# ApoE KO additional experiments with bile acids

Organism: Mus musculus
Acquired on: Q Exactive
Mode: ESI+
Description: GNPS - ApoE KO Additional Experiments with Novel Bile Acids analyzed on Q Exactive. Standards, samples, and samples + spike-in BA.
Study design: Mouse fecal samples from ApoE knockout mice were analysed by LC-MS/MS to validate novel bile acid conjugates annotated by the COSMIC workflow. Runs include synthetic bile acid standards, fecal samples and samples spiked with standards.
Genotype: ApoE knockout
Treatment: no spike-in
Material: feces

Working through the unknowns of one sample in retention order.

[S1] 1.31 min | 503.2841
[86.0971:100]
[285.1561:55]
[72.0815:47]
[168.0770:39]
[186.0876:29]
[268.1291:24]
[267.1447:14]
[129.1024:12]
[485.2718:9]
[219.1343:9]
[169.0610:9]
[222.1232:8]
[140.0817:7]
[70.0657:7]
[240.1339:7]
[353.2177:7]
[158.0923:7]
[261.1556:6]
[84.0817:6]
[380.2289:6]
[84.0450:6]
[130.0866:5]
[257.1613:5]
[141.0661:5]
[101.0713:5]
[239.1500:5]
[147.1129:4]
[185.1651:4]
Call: Small ions: 169.0610 C7H9N2O3+, 168.0770 C7H10N3O2+, 158.0923 C6H12N3O2+, 140.0817 C6H10N3O+, 129.1024 C6H13N2O+, 86.0971 C5H12N+, 84.0450 C4H6NO+, 72.0815 C4H10N+, 70.0657 C4H8N+.

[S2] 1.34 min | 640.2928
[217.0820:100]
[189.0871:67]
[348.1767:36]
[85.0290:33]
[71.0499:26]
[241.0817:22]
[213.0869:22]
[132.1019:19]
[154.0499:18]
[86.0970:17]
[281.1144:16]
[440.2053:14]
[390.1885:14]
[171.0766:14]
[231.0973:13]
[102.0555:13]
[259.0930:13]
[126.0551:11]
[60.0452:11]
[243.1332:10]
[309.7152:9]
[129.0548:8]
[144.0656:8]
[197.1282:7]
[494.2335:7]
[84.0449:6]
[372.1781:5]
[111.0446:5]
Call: Small ions: 171.0766 C7H11N2O3+, 154.0499 C7H8NO3+, 144.0656 C6H10NO3+, 132.1019 C6H14NO2+, 129.0548 C6H9O3+, 126.0551 C6H8NO2+, 102.0555 C4H8NO2+, 86.0970 C5H12N+, 85.0290 C4H5O2+, 84.0449 C4H6NO+, 71.0499 C4H7O+, 60.0452 C2H6NO+.

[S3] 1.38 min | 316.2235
[72.0815:100] C4H10N+
[171.1493:74] C9H19N2O+
[199.1442:33] C10H19N2O2+
[86.0970:26] C5H12N+
[217.1547:8] C10H21N2O3+ loss of C5H9NO
[199.1805:7] C11H23N2O+
[116.0710:5] C5H10NO2+
[70.0659:5] C4H8N+
[120.0810:4] C8H10N+
Call: Likely CC(C)C(N)C(=O)NC(C(=O)NC(C(=O)O)C(C)C)C(C)C or a close isomer (C15H29N3O4, [M+H]+). Confidence 0.71.
Chance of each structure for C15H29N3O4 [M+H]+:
CC(C)C(N)C(=O)NC(C(=O)NC(C(=O)O)C(C)C)C(C)C (0.71)
not listed (0.29)

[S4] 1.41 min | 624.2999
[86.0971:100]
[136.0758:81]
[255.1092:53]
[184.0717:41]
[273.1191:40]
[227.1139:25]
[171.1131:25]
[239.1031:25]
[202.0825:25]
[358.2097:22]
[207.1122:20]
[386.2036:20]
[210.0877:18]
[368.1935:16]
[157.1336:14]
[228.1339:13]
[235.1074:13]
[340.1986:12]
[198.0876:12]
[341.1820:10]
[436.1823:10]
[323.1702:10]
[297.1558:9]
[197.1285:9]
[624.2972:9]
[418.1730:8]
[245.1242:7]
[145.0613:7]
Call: Small ions: 171.1131 C8H15N2O2+, 157.1336 C8H17N2O+, 145.0613 C5H9N2O3+, 136.0758 C8H10NO+, 86.0971 C5H12N+.

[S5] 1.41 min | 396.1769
[203.1027:100] C8H15N2O4+
[231.0971:62] C9H15N2O5+
[140.0707:42] C7H10NO2+
[74.0608:29] C3H8NO+
[168.0657:25] C8H10NO3+
[166.0864:19] C9H12NO2+
[120.0811:19] C8H10N+
[185.0923:17] C8H13N2O3+
[102.0554:15] C4H8NO2+
[101.0714:15] C4H9N2O+
[84.0451:11] C4H6NO+
[277.1189:9] C14H17N2O4+
[86.0970:7] C5H12N+
[159.0766:6] C6H11N2O3+
[170.0448:6] C7H8NO4+
[158.0813:6] C7H12NO3+
[56.0503:6] C3H6N+
[70.0660:5] C4H8N+
[141.0658:4] C6H9N2O2+
[72.0815:4] C4H10N+
[186.0762:4]
[136.0760:4]
[167.0817:3]
Call: Tentatively Thr-Glu-Phe, CC(O)C(N)C(=O)NC(CCC(=O)O)C(=O)NC(Cc1ccccc1)C(=O)O or a related isomer (C18H25N3O7, [M+H]+). Class: Carboxylic acids and derivatives. Confidence 0.68.
Chance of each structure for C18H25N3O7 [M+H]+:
Thr-Glu-Phe, CC(O)C(N)C(=O)NC(CCC(=O)O)C(=O)NC(Cc1ccccc1)C(=O)O (0.68)
Glu-Thr-Phe, CC(O)C(NC(=O)C(N)CCC(=O)O)C(=O)NC(Cc1ccccc1)C(=O)O (0.07)
not listed (0.25)

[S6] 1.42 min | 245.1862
[86.0970:100] C5H12N+
[70.0659:12] C4H8N+
[120.0811:11] C8H10N+
[245.1861:5] C12H25N2O3+ (precursor)
[69.0706:4] C5H9+
[132.1020:3]
Call: Tentatively H-Leu-Ile-OH, CCC(C)C(NC(=O)C(N)CC(C)C)C(=O)O or a related isomer (C12H24N2O3, [M+H]+). Class: Carboxylic acids and derivatives. Confidence 0.56.

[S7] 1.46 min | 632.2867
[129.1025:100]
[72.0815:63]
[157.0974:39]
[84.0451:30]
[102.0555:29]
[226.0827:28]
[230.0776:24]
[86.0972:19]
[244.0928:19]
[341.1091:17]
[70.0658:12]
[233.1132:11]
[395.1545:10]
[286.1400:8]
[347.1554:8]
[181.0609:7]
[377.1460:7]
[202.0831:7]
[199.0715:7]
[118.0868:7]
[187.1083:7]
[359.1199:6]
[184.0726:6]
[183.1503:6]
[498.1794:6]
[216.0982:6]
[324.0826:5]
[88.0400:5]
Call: Small ions: 157.0974 C7H13N2O2+, 129.1025 C6H13N2O+, 118.0868 C5H12NO2+, 102.0555 C4H8NO2+, 88.0400 C3H6NO2+, 86.0972 C5H12N+, 84.0451 C4H6NO+, 72.0815 C4H10N+, 70.0658 C4H8N+.

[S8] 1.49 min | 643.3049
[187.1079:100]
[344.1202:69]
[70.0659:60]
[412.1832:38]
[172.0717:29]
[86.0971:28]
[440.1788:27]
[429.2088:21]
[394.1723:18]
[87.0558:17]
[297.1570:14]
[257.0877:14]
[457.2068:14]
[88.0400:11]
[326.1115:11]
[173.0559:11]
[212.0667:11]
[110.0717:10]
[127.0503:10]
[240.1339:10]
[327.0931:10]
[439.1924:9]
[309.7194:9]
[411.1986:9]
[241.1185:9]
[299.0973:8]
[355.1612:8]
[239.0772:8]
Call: Small ions: 173.0559 C6H9N2O4+, 172.0717 C6H10N3O3+, 127.0503 C5H7N2O2+, 110.0717 C5H8N3+, 88.0400 C3H6NO2+, 87.0558 C3H7N2O+, 86.0971 C5H12N+, 70.0659 C4H8N+.

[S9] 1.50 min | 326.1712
[280.1657:100] C14H22N3O3+ loss of CH2O2
[326.1712:88] C15H24N3O5+ (precursor)
[308.0271:13]
[110.0717:10] C5H8N3+
[262.1552:8] C14H20N3O2+ loss of CH2O2 + H2O
[233.0367:8]
[70.0659:8] C4H8N+
[261.0316:7]
[265.1548:7] C14H21N2O3+ loss of CH3NO2
[120.0811:6] C8H10N+
[86.0970:5] C5H12N+
[253.1548:4]
[183.1495:4]
[260.0237:4]
Call: Ion C15H24N3O5+, likely [M+H]+ of C15H23N3O5; structure open. Confidence 0.82.

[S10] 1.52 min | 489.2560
[86.0971:100] C5H12N+
[229.1184:50] C10H17N2O4+
[243.1340:37] C11H19N2O4+
[72.0815:35] C4H10N+
[215.1391:35] C10H19N2O3+
[183.1130:25] C9H15N2O2+
[247.1289:20] C10H19N2O5+
[118.0866:18] C5H12NO2+
[102.0555:11] C4H8NO2+
[148.0607:11] C5H10NO4+
[84.0449:9] C4H6NO+
[70.0658:8] C4H8N+
[372.1776:6] C16H26N3O7+
[201.1236:6] C9H17N2O3+
[129.1024:6] C6H13N2O+
[199.1809:5] C11H23N2O+
[241.0818:4]
[489.2570:3] C21H37N4O9+ (precursor)
[259.0916:3]
[197.1282:3]
[69.0706:3]
Call: Ion C21H37N4O9+, likely [M+H]+ of C21H36N4O9; structure open. Confidence 0.90.

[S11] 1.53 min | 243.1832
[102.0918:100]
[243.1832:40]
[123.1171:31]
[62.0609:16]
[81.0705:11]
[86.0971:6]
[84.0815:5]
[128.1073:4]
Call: Small ions: 123.1171 C9H15+, 102.0918 C5H12NO+, 86.0971 C5H12N+, 84.0815 C5H10N+, 81.0705 C6H9+.

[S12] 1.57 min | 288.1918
[86.0970:100] C5H12N+
[143.1180:25] C7H15N2O+
[171.1129:17] C8H15N2O2+
[175.1076:11] C7H15N2O3+
[72.0815:10] C4H10N+
[118.0866:9] C5H12NO2+
[129.1025:8] C6H13N2O+
[69.0707:4] C5H9+
Call: Tentatively Ile-Gly-Val, CCC(C)C(N)C(=O)NCC(=O)NC(C(=O)O)C(C)C or a related isomer (C13H25N3O4, [M+H]+). Confidence 0.57.
Chance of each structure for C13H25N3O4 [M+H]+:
Ile-Gly-Val, CCC(C)C(N)C(=O)NCC(=O)NC(C(=O)O)C(C)C (0.57)
Leu-Gly-Val, CC(C)CC(N)C(=O)NCC(=O)NC(C(=O)O)C(C)C (0.06)
not listed (0.37)

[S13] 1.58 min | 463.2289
[445.2184:100] C20H33N2O9+ loss of H2O
[86.0971:95] C5H12N+
[187.1079:67] C8H15N2O3+
[70.0659:44] C4H8N+
[215.1392:28] C10H19N2O3+
[136.0759:28] C8H10NO+
[243.1338:27] C11H19N2O4+
[150.0586:25]
[385.1975:24] C18H29N2O7+ loss of C2H6O3
[98.0606:17] C5H8NO+
[221.0956:16] C16H13O+
[267.1231:15] C14H19O5+
[72.0816:14] C4H10N+
[427.2075:13] C20H31N2O8+ loss of 2 H2O
[120.0812:13] C8H10N+
[403.2083:12] C18H31N2O8+ loss of C2H4O2
[110.0604:11] C6H8NO+
[463.2336:11] C20H35N2O10+ (precursor)
[102.0554:11] C4H8NO2+
[308.1489:11]
[110.0717:10]
[138.0552:9] C7H8NO2+
[367.1866:9] C18H27N2O6+ loss of C2H8O4
[248.1290:9] C14H18NO3+
[104.0532:8]
[266.1396:8] C14H20NO4+
[152.0710:8] C8H10NO2+
[60.0451:7] C2H6NO+
Call: Tentative composition C20H35N2O10+. Confidence 0.53.

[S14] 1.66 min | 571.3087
[230.1138:100] C9H16N3O4+
[70.0659:51] C4H8N+
[215.1393:26] C10H19N2O3+
[72.0815:15] C4H10N+
[213.0873:11] C9H13N2O4+
[243.1342:10] C11H19N2O4+
[86.0971:9] C5H12N+
[133.0610:8] C4H9N2O3+
[110.0718:6] C5H8N3+
[197.1286:5] C10H17N2O2+
[329.1817:4]
[156.0768:4]
[84.0451:3]
[102.0554:3]
Call: Tentative composition C25H43N6O9+. The call may need more than this one scan. Confidence 0.54.

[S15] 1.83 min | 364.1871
[70.0659:100] C4H8N+
[263.1392:55] C14H19N2O3+
[171.1130:31] C8H15N2O2+
[86.0970:23] C5H12N+
[199.1079:20] C9H15N2O3+
[364.1864:19] C18H26N3O5+ (precursor)
[120.0811:13] C8H10N+
[74.0608:11] C3H8NO+
[72.0815:10] C4H10N+
[166.0864:9] C9H12NO2+
[157.0973:8] C7H13N2O2+
[110.0717:7] C5H8N3+
[84.0450:6] C4H6NO+
[153.1024:6] C8H13N2O+
[205.1006:5] C16H13+
[84.0814:5] C5H10N+
[155.0816:5] C7H11N2O2+
[217.1185:4] C9H17N2O4+
[127.0868:4] C6H11N2O+
[129.1026:4] C6H13N2O+
[60.0452:4]
[116.0710:4]
[138.0528:4]
[267.1677:4]
[221.1284:3]
Call: Likely Thr-Pro-Phe, CC(O)C(N)C(=O)N1CCCC1C(=O)NC(Cc1ccccc1)C(=O)O or a close isomer (C18H25N3O5, [M+H]+). Class: Polypeptides. Confidence 0.73.
Chance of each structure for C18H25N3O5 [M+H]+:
Thr-Pro-Phe, CC(O)C(N)C(=O)N1CCCC1C(=O)NC(Cc1ccccc1)C(=O)O (0.73)
not listed (0.27)

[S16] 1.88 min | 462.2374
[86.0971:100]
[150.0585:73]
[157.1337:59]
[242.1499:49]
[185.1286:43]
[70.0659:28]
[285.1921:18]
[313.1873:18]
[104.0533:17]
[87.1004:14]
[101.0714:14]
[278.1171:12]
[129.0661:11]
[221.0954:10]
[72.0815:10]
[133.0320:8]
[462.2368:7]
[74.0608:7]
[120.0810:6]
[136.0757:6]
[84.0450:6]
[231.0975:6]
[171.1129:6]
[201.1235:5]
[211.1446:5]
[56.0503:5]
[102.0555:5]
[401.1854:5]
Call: Small ions: 157.1337 C8H17N2O+, 136.0757 C8H10NO+, 129.0661 C5H9N2O2+, 120.0810 C8H10N+, 102.0555 C4H8NO2+, 101.0714 C4H9N2O+, 86.0971 C5H12N+, 84.0450 C4H6NO+, 74.0608 C3H8NO+, 72.0815 C4H10N+, 70.0659 C4H8N+.

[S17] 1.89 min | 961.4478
[230.1136:100] C9H16N3O4+
[70.0659:60] C4H8N+
[86.0970:31] C5H12N+
[217.0821:28] C8H13N2O5+
[329.1817:28]
[259.0926:23] C10H15N2O6+
[72.0816:22] C4H10N+
[346.1247:22]
[60.0452:22] C2H6NO+
[102.0553:21] C4H8NO2+
[213.0872:20] C9H13N2O4+
[199.0715:19] C8H11N2O4+
[157.0608:16] C6H9N2O3+
[215.1397:15] C10H19N2O3+
[241.0826:15] C10H13N2O5+
[243.1340:13] C11H19N2O4+
[175.0716:13] C6H11N2O4+
[226.0833:13]
[147.0766:12] C5H11N2O3+
[129.0660:12] C5H9N2O2+
[244.0924:12] C9H14N3O5+
[84.0451:11] C4H6NO+
[373.1373:11]
[189.0870:11] C7H13N2O4+
[328.1138:11]
[197.1281:10] C10H17N2O2+
[133.0612:10] C4H9N2O3+
[286.1027:9]
Call: Tentatively CCC(C)C(NC(=O)C(CCC(=O)O)NC(=O)C(CCC(=O)O)NC(=O)C(CO)NC(=O)C(CO)NC(=O)C(N)CO)C(=O)NC(C(=O)N1CCCC1C(=O)NC(CC(N)=O)C(=O)O)C(C)C or a related isomer (C39H64N10O18, [M+H]+). Confidence 0.52.
Chance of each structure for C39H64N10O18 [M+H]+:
CCC(C)C(NC(=O)C(CCC(=O)O)NC(=O)C(CCC(=O)O)NC(=O)C(CO)NC(=O)C(CO)NC(=O)C(N)CO)C(=O)NC(C(=O)N1CCCC1C(=O)NC(CC(N)=O)C(=O)O)C(C)C (0.12)
CC(C)CC(NC(=O)C(CCC(=O)O)NC(=O)C(CCC(=O)O)NC(=O)C(CO)NC(=O)C(CO)NC(=O)C(N)CO)C(=O)NC(C(=O)N1CCCC1C(=O)NC(CC(N)=O)C(=O)O)C(C)C (in silico) (0.03)
not listed (0.85)

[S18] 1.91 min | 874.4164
[230.1138:100] C9H16N3O4+
[70.0659:55] C4H8N+
[86.0971:27] C5H12N+
[102.0555:23] C4H8NO2+
[433.1565:21]
[286.1034:20] C11H16N3O6+
[329.1819:20]
[259.0926:18] C10H15N2O6+
[157.0611:17] C6H9N2O3+
[72.0816:16] C4H10N+
[546.2433:14]
[213.0869:14] C9H13N2O4+
[241.0822:13] C10H13N2O5+
[217.0823:13] C8H13N2O5+
[175.0716:11] C6H11N2O4+
[346.1245:11]
[215.1392:11] C10H19N2O3+
[197.1286:10] C10H17N2O2+
[133.0610:10] C4H9N2O3+
[147.0765:9] C5H11N2O3+
[84.0451:8] C4H6NO+
[199.0714:8] C8H11N2O4+
[129.0660:8] C5H9N2O2+
[304.1147:7]
[243.1345:7] C11H19N2O4+
[415.1454:7]
[328.1129:6]
[60.0452:6] C2H6NO+
Call: Ion C36H60N9O16+, likely [M+H]+ of C36H59N9O16; structure open. Class: Carboxylic acids and derivatives. Confidence 0.90.

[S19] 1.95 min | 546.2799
[86.0971:100] C5H12N+
[245.0771:87] C9H13N2O6+
[316.1142:61] C12H18N3O7+
[217.0822:36] C8H13N2O5+
[72.0816:20] C4H10N+
[70.0659:16] C4H8N+
[157.1338:15] C8H17N2O+
[231.1707:13] C11H23N2O3+
[185.1288:13] C9H17N2O2+
[102.0555:10] C4H8NO2+
[201.1236:8] C9H17N2O3+
[229.1187:6] C10H17N2O4+
[84.0450:6] C4H6NO+
[181.0611:6] C8H9N2O3+
[199.0711:6] C8H11N2O4+
[215.1391:6] C10H19N2O3+
[429.1969:6]
[187.1081:6] C8H15N2O3+
[243.1339:5] C11H19N2O4+
[187.0721:5] C7H11N2O4+
[201.0873:5] C8H13N2O4+
[87.1003:5]
[502.2695:4]
[203.0825:4] C11H11N2O2+
[88.0398:4]
[110.0716:4]
[230.0778:4]
[185.1651:4]
Call: Tentative composition C23H40N5O10+. The call may need more than this one scan. Confidence 0.68.
